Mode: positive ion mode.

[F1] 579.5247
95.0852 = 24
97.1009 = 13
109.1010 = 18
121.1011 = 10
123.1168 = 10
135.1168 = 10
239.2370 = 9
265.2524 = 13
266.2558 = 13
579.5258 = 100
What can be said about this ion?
Fragments with one fitting formula: 135.1168 C10H15+, 123.1168 C9H15+, 121.1011 C9H13+, 109.1010 C8H13+, 97.1009 C7H13+, 95.0852 C7H11+. Tentative formulas, best first: C39H67N2O+, score 0.11. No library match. Elutes at 56.3 min.

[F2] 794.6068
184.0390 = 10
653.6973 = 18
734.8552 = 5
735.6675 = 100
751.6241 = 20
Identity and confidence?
Best ion formula, uncertain: C46H85NO7P+. This scan alone may not settle the call. Some main peaks are unassigned, so the spectrum may be mixed. Elutes at 59.2 min.

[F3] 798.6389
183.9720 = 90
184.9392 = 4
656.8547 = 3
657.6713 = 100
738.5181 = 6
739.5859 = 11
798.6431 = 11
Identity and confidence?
Best ion formula, uncertain: C46H89NO7P+. This scan alone may not settle the call. Elutes at 60.2 min.

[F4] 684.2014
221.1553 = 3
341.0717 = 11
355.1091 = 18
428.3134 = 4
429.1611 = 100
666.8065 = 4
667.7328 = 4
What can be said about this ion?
Reads as siloxane background ion. This scan alone may not settle the call. Elutes at 67.9 min.

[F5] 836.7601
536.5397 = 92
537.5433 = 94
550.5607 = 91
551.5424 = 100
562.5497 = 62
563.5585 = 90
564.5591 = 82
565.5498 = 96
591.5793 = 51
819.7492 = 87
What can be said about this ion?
Best ion formula, uncertain: C52H100NO6+. The selected precursor is its M+2 isotope peak. Elutes at 70.1 min.

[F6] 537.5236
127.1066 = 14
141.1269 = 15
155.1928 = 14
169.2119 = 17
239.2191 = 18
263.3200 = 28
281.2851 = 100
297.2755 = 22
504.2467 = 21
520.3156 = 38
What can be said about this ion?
Best ion formula, uncertain: C35H69O3+. Elutes at 71.4 min.

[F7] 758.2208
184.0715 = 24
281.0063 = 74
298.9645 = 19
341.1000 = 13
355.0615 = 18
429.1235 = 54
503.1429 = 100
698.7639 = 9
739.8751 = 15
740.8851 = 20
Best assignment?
Reads as siloxane background ion. This scan alone may not settle the call. Elutes at 75.0 min.

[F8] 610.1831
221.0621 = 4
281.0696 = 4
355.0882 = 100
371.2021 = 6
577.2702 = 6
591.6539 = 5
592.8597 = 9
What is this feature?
Reads as siloxane background ion. This scan alone may not settle the call. Elutes at 75.2 min.

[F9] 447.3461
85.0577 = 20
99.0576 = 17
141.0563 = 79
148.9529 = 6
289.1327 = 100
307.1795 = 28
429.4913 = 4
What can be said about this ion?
Best ion formula, uncertain: C28H47O4+. This scan alone may not settle the call. Some main peaks are unassigned, so the spectrum may be mixed. Elutes at 75.7 min.

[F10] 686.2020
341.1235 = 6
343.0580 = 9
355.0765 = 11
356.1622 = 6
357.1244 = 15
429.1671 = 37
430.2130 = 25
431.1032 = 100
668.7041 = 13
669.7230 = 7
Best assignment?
Reads as siloxane background ion. This scan alone may not settle the call. Elutes at 75.9 min.

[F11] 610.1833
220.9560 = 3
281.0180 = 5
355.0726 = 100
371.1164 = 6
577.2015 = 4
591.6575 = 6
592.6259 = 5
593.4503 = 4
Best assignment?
Reads as siloxane background ion. This scan alone may not settle the call. Elutes at 76.1 min.

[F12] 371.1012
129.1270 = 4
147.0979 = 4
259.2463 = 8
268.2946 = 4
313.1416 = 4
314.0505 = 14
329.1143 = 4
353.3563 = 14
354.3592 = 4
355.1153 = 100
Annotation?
Reads as siloxane background ion. This scan alone may not settle the call. Elutes at 76.3 min.

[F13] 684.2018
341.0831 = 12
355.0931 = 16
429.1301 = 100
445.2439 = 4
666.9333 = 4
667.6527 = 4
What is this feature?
Reads as siloxane background ion. This scan alone may not settle the call. Elutes at 76.9 min.

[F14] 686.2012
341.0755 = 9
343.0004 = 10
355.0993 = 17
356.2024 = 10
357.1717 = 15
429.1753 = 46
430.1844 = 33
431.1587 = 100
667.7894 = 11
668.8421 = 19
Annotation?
Reads as siloxane background ion. This scan alone may not settle the call. Elutes at 76.9 min.

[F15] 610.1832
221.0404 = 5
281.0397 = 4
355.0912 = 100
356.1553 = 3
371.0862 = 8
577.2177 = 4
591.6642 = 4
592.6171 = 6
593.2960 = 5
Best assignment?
Reads as siloxane background ion. This scan alone may not settle the call. Elutes at 77.1 min.

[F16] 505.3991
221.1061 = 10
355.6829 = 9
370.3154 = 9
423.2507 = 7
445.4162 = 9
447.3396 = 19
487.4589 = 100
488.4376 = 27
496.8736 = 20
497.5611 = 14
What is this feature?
Best ion formula, uncertain: C30H53N2O4+. This scan alone may not settle the call. Some main peaks are unassigned, so the spectrum may be mixed. Elutes at 77.3 min.

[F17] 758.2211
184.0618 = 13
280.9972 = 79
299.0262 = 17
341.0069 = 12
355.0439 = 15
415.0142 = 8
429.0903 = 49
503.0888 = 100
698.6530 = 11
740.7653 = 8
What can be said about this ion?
Reads as siloxane background ion. This scan alone may not settle the call. Elutes at 78.2 min.

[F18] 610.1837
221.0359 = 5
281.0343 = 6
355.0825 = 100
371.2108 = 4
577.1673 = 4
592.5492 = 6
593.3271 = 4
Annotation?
Reads as siloxane background ion. This scan alone may not settle the call. Elutes at 79.2 min.

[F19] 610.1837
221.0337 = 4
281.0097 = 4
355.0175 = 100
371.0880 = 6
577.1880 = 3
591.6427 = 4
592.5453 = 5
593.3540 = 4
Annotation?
Reads as siloxane background ion. This scan alone may not settle the call. Elutes at 80.2 min.

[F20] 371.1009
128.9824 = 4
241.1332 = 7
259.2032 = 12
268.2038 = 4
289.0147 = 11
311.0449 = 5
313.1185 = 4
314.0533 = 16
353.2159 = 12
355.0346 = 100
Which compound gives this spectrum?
Reads as siloxane background ion. This scan alone may not settle the call. Elutes at 80.3 min.

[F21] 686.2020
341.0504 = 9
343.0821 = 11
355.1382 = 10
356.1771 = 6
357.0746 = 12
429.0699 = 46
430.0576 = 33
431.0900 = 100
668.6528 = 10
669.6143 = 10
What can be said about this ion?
Reads as siloxane background ion. This scan alone may not settle the call. Elutes at 81.0 min.

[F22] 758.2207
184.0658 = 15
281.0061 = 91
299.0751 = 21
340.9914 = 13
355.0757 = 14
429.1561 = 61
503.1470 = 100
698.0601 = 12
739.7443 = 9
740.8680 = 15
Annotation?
Reads as siloxane background ion. This scan alone may not settle the call. Elutes at 81.2 min.

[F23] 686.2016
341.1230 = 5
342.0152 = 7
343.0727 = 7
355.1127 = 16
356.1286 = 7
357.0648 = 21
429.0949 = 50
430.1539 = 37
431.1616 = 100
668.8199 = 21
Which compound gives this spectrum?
Reads as siloxane background ion. This scan alone may not settle the call. Elutes at 82.0 min.

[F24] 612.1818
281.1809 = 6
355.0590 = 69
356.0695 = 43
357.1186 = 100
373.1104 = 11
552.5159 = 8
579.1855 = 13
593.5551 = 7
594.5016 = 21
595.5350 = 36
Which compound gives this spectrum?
Tentative formulas, best first: C29H30N3O12+, score 0.11. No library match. Elutes at 82.4 min.

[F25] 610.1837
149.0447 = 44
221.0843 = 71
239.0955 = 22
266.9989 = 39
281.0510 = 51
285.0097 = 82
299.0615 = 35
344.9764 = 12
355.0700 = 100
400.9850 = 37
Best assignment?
Fragments with one fitting formula: 149.0447 C5H9O5+. No formula scored well. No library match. Elutes at 83.3 min.

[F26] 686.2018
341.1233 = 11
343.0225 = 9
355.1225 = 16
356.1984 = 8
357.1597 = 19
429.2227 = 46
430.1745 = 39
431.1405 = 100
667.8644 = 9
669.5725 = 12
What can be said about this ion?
Reads as siloxane background ion. This scan alone may not settle the call. Elutes at 84.0 min.

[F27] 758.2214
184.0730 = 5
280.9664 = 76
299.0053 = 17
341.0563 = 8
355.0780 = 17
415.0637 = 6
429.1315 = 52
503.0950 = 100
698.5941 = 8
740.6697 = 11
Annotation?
Reads as siloxane background ion. This scan alone may not settle the call. Elutes at 84.3 min.

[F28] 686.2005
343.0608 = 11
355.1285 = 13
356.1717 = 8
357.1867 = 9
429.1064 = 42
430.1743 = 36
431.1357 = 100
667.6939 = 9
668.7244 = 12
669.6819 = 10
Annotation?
Reads as siloxane background ion. This scan alone may not settle the call. Elutes at 85.0 min.

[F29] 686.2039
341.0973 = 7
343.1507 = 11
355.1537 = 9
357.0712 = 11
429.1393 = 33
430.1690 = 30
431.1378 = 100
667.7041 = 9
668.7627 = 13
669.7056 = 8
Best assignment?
Reads as siloxane background ion. This scan alone may not settle the call. Elutes at 86.0 min.

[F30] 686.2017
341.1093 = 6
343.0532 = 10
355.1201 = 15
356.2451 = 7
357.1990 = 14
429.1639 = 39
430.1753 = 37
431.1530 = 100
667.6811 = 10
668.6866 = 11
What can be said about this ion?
Reads as siloxane background ion. This scan alone may not settle the call. Elutes at 87.1 min.

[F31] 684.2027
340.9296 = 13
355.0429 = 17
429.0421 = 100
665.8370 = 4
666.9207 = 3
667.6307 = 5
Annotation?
Reads as siloxane background ion. This scan alone may not settle the call. Elutes at 88.1 min.

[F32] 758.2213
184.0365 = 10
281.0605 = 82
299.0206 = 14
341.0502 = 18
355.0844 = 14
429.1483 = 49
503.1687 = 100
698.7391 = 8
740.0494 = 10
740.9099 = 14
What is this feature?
Reads as siloxane background ion. This scan alone may not settle the call. Elutes at 89.3 min.

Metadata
Source: Homo sapiens
MS platform: LTQ Orbitrap Velos
Study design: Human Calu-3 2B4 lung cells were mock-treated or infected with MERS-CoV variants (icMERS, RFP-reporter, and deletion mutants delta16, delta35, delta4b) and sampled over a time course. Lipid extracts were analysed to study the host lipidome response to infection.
Treatment: MERS-CoV expressing RFP infection
Time: 3 hours
Material: Calu-3 2B4 cells
Method: lipidomics, positive mode
Study: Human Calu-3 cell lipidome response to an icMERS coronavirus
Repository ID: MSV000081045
